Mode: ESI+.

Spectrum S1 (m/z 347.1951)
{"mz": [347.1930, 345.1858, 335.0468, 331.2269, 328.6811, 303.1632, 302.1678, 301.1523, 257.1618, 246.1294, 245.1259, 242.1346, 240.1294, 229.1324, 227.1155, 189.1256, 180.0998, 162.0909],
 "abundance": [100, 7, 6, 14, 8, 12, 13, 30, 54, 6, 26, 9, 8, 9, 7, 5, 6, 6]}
Ion formula probably C19H27N2O4+. It comes off at 270 s.
Assigned peaks: 180.0998 = C10H14NO2+; 189.1256 = C13H17O+; 227.1155 = C14H15N2O+; 229.1324 = C14H17N2O+; 242.1346 = C12H20NO4+; 245.1259 = C14H17N2O2+; 257.1618 = C16H21N2O+ (loss of C3H6O3); 301.1523 = C17H21N2O3+ (loss of C2H6O)
Ranked candidates for C19H26N2O4 [M+H]+: CCOC(=O)c1[nH]c(C)c(Cc2c(C)[nH]c(C(=O)OCC)c2C)c1C, p=7%; CCOC(=O)c1[nH]c(Cc2[nH]c(C(=O)OCC)c(C)c2C)c(C)c1C, p=6%; CCOC(=O)c1c(C)[nH]c(Cc2[nH]c(C)c(C(=O)OCC)c2C)c1C, p=5%; other, p=82%

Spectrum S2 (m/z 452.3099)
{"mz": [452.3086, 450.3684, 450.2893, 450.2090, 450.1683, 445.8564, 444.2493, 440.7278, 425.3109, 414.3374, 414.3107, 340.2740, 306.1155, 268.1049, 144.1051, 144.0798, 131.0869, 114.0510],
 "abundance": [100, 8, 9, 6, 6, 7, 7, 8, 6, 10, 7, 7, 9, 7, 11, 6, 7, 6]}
Ion formula probably C24H42N3O5+. This scan alone may not settle the call. It comes off at 270 s.

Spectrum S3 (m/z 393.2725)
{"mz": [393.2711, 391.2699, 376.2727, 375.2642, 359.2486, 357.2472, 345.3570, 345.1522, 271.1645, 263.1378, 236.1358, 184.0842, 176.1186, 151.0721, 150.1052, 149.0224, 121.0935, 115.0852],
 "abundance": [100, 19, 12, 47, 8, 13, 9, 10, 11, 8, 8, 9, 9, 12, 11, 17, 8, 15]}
Ion formula probably C22H37N2O4+. This scan alone may not settle the call. It comes off at 271 s.

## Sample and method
Organism: Mus musculus
MS platform: maXis
Preparation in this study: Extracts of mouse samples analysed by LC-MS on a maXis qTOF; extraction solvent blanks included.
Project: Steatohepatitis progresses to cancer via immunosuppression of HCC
Tags: HCC, NAFLD, NASH
